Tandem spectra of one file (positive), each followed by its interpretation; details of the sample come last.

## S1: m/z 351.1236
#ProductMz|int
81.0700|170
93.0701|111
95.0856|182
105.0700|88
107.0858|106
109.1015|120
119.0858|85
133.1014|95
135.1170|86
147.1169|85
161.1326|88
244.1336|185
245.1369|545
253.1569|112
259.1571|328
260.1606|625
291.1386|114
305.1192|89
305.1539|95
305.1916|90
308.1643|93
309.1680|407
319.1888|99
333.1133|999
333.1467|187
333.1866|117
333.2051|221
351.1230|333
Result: Ion formula probably C21H19O5+. A better scan would help confirm this. It comes off at 1055 s.

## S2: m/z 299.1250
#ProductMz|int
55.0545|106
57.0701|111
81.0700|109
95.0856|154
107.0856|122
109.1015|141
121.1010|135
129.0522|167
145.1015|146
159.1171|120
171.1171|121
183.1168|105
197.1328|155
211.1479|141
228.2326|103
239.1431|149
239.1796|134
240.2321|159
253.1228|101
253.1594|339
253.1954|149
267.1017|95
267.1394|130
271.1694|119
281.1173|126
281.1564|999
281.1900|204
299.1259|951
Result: Ion formula C16H20NaO4+; adduct and structure open. This ion alone may not settle the call. It comes off at 1056 s.

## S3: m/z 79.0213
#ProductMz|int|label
61.0109|216|C2H5S+
62.0187|52|
62.9901|22|
63.9979|631|
79.0213|999|C2H7OS+ precursor
Result: Dimethyl sulfoxide, C[S+](C)[O-]; C2H6OS, [M+H]+. No standard was run. (p = 0.90). It comes off at 1058 s.
Structure candidates for C2H6OS [M+H]+, most likely first: Dimethyl sulfoxide, C[S+](C)[O-] 0.90; other 0.10

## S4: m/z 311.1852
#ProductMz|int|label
57.0701|137|C4H9+
69.0702|58|C5H9+
81.0700|89|C6H9+
95.0858|92|C7H11+
107.0860|57|C8H11+
109.1014|99|C8H13+
121.1015|79|C9H13+
135.1173|47|C10H15+
138.1279|103|
142.9387|117|
149.1330|48|C11H17+
157.1019|54|C12H13+
181.0505|46|C9H9O4+
209.1176|999|C12H17O3+
223.1444|307|
237.1124|738|C13H17O4+
251.1448|60|
251.1799|53|
255.1235|67|C13H19O5+
255.1718|71|
265.1603|143|
265.1952|52|
281.1863|253|
283.1707|60|
293.1183|73|
293.1568|416|
293.1867|446|
294.2159|49|
Result: C17H27O5+; most likely C17H26O5 as [M+H]+. No structure assigned. A better scan would help confirm this. (p = 0.82). It comes off at 1058 s.

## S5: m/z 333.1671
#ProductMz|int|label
81.0702|34|C6H9+
93.0699|24|C7H9+
95.0858|42|C7H11+
107.0857|50|C8H11+
109.1014|47|C8H13+
119.0854|27|C9H11+
121.1011|27|C9H13+
123.1169|26|C9H15+
133.1011|27|C10H13+
135.1165|24|C10H15+
145.1013|33|C11H13+
147.1168|28|C11H15+
149.0960|23|C10H13O+
159.1168|23|C12H15+
161.0960|22|C11H13O+
163.1117|23|C11H15O+
269.1903|59|
273.1854|37|
277.1055|44|C13H18NaO5+
287.1447|26|
287.2008|99|
297.1847|34|
301.1803|32|
315.1393|56|
315.1580|37|C17H24NaO4+
315.1946|104|
315.2314|26|
333.1667|999|C17H26NaO5+ precursor
Result: Ion formula probably C17H26NaO5+. (p = 0.76). It comes off at 1058 s.

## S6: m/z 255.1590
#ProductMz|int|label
57.0702|351|C4H9+
95.0857|177|C7H11+
98.9844|169|
107.0859|160|C8H11+
135.1170|589|C10H15+
145.1015|178|C11H13+
153.0551|136|C8H9O3+
163.1119|257|C11H15O+
169.1018|150|C13H13+
181.0862|416|C10H13O3+
185.0965|138|C13H13O+
189.1639|136|
191.1071|999|C12H15O2+
195.1171|260|
195.1381|256|C12H19O2+
199.0755|162|
199.0969|469|C10H15O4+
199.1486|142|
209.1177|985|C12H17O3+
209.1328|424|
211.1487|167|
213.1276|193|
227.1436|264|
237.0913|128|
237.1124|153|
237.1279|340|
237.1642|170|
255.1570|436|C14H23O4+ precursor
Result: Ion formula probably C14H23O4+. (p = 0.56). It comes off at 1059 s.

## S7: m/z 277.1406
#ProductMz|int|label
67.0544|76|C5H7+
69.0701|73|C5H9+
81.0701|122|C6H9+
93.0701|122|C7H9+
95.0494|85|C6H7O+
95.0857|139|C7H11+
107.0857|124|C8H11+
109.1014|147|C8H13+
119.0857|87|C9H11+
121.1013|184|C9H13+
133.1014|102|C10H13+
135.1170|119|C10H15+
137.0964|65|C9H13O+
145.1012|71|C11H13+
147.1172|68|C11H15+
149.1326|68|C11H17+
151.1118|79|C10H15O+
179.1433|76|C12H19O+
213.1637|68|
231.1173|64|
231.1747|104|
245.1176|63|
245.1530|86|
259.1123|63|
259.1336|72|
259.1693|167|
259.2062|78|
277.1413|999|C14H22NaO4+ precursor
Result: Ion formula probably C14H22NaO4+. This ion alone may not settle the call. (p = 0.88). It comes off at 1060 s.

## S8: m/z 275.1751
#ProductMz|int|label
57.0701|53|C4H9+
85.1013|132|C6H13+
94.0653|271|C6H8N+
98.0238|629|C4H4NO2+
145.0762|45|C9H9N2+
146.0602|537|C9H8NO+
174.0551|999|C10H8NO2+
182.1178|58|C10H16NO2+
191.0817|323|C10H11N2O2+
257.1538|41|
257.1896|33|
275.1759|205|C16H23N2O2+ precursor
Result: C16H23N2O2+; most likely C16H22N2O2 as [M+H]+. No structure assigned. (p = 0.77). It comes off at 1061 s.

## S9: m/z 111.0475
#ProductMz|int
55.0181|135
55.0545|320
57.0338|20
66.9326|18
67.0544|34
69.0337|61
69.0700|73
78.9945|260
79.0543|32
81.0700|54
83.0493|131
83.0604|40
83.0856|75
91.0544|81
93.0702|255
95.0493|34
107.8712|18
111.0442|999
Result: Not annotated. It comes off at 1062 s.

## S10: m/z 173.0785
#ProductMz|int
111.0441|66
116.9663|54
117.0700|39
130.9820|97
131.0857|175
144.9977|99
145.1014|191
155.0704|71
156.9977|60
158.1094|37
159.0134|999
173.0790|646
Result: Ion formula probably C6H14NaO4+. This ion alone may not settle the call. It comes off at 1065 s.

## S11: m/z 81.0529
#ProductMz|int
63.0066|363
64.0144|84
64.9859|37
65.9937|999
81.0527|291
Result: Ion formula probably C5H6N+. What was isolated is the M+1 isotope of that ion. It comes off at 1068 s.

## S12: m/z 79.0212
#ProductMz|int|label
61.0108|215|C2H5S+
62.0187|52|
62.9901|23|
63.9979|639|
79.0213|999|C2H7OS+ precursor
Result: Dimethyl sulfoxide, C[S+](C)[O-]; C2H6OS, [M+H]+. No standard was run. (p = 0.90). It comes off at 1069 s.
Structure candidates for C2H6OS [M+H]+, most likely first: Dimethyl sulfoxide, C[S+](C)[O-] 0.90; other 0.10

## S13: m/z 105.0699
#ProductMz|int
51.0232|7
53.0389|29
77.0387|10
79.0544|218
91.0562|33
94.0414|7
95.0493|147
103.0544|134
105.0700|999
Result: Ion formula C8H9+; adduct and structure open. It comes off at 1069 s.

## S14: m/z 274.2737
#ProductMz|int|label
56.0498|69|C3H6N+
57.0702|149|C4H9+
71.0857|155|C5H11+
74.0602|45|C3H8NO+
85.1013|95|C6H13+
88.0758|110|C4H10NO+
92.0708|820|C3H10NO2+
260.1367|32|
274.2742|999|C16H36NO2+ precursor
Result: C16H36NO2+; most likely C16H35NO2 as [M+H]+. No structure assigned. (p = 0.75). It comes off at 1069 s.

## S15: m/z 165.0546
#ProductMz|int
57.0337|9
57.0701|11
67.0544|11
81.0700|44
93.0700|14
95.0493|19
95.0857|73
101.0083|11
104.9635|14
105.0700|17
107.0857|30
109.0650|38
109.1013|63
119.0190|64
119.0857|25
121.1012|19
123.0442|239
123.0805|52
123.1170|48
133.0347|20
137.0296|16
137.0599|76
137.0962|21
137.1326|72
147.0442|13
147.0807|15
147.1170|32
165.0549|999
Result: Ion formula probably C9H9O3+. It comes off at 1070 s.

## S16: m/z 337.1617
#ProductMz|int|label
81.0700|31|C6H9+
95.0857|44|C7H11+
107.0856|34|C8H11+
109.1013|34|C8H13+
119.0856|21|C9H11+
121.1014|30|C9H13+
123.0806|15|C8H11O+
123.1168|20|C9H15+
133.1014|22|C10H13+
135.1170|21|C10H15+
138.0653|44|
147.1171|38|C11H15+
149.1326|19|C11H17+
173.1323|18|C13H17+
199.1483|17|C15H19+
273.1848|18|
277.1230|16|
277.1788|16|
291.1382|25|
291.1762|51|
305.1174|18|
305.1732|23|
305.2093|45|
319.1340|41|
319.1712|94|
319.1894|26|
319.2250|28|
337.1622|999|C16H26NaO6+ precursor
Result: Ion formula C16H26NaO6+; adduct and structure open. This ion alone may not settle the call. (p = 0.94). It comes off at 1070 s.

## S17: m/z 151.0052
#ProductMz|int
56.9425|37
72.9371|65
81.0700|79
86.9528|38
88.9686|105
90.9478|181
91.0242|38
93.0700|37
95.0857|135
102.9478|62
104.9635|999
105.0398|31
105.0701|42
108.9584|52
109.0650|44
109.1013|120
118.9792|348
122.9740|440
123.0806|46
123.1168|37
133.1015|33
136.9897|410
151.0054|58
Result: Reads as inorganic or metal-containing ion. (p = 0.80). It comes off at 1071 s.

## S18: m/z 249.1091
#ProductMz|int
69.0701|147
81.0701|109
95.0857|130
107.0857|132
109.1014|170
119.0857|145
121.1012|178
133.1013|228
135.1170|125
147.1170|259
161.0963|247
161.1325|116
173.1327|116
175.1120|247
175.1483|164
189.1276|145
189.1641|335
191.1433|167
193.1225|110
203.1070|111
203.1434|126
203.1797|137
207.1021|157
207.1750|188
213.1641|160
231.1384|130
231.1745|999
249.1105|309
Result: Low-mass fragments fit 147.1170 C11H15+, 135.1170 C10H15+, 133.1013 C10H13+, 121.1012 C9H13+, 119.0857 C9H11+, 109.1014 C8H13+, 107.0857 C8H11+, 95.0857 C7H11+, 81.0701 C6H9+, 69.0701 C5H9+. It comes off at 1071 s.

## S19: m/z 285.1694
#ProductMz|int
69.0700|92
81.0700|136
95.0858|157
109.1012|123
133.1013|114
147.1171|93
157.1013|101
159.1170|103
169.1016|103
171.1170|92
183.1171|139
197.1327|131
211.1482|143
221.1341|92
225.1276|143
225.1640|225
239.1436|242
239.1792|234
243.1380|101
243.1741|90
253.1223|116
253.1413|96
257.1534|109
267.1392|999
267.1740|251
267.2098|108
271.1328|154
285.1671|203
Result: Ion formula probably C15H25O5+. This spectrum alone may not be enough to confirm it. It comes off at 1073 s.

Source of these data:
Acquired on: Q Exactive HF
Extract: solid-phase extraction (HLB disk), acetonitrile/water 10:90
Method: LC-HRMS Q Exactive HF, positive mode
Material: river surface water
Setting: river, Luxembourg monitoring
Title: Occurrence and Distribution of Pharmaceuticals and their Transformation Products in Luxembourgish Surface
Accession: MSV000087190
